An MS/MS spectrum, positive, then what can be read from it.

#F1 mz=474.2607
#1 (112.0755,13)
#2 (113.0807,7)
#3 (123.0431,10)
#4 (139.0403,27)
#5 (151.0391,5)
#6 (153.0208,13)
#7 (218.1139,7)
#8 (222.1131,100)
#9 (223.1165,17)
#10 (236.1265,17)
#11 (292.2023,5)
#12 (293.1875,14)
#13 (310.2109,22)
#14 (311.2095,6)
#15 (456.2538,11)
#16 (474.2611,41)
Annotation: Tentatively Di-dihydrocaffeoyl spermidine, O=C(CCc1ccc(O)c(O)c1)NCCCCNCCCNC(=O)CCc1ccc(O)c(O)c1 (C25H35N3O6, [M+H]+). Likely class: Phenols. RT = 3.3 min.
Assigned peaks: 112.0755 = C6H10NO+ | 139.0403 = C7H7O3+ | 151.0391 = C8H7O3+ | 218.1139 = C8H16N3O4+ | 222.1131 = C12H16NO3+ | 292.2023 = C16H26N3O2+ | 293.1875 = C16H25N2O3+ | 474.2611 = precursor
Ranked candidates for C25H35N3O6 [M+H]+: Di-dihydrocaffeoyl spermidine, O=C(CCc1ccc(O)c(O)c1)NCCCCNCCCNC(=O)CCc1ccc(O)c(O)c1 55% | NCCCNCCCCN(C(=O)CCc1ccc(O)c(O)c1)C(=O)CCc1ccc(O)c(O)c1 11% | NCCCCN(CCCNC(=O)CCc1ccc(O)c(O)c1)C(=O)CCc1ccc(O)c(O)c1 7% | COc1cc(CC(=O)NCCCCNCCCNC(=O)Cc2ccc(O)c(OC)c2)ccc1O 5% | NCCCN(CCCCNC(=O)CCc1ccc(O)c(O)c1)C(=O)CCc1ccc(O)c(O)c1 3% | none of these 19%

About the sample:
Source given for the study: food metagenome
MS platform: maXis
Food category: beverage_nonalcoholic
Extract: ethanol-water (9:1)
Setting: liquid
Method: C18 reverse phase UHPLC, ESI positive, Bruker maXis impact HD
Material: beverage
Data set: GFOP - Food - Beverage - Data set 1
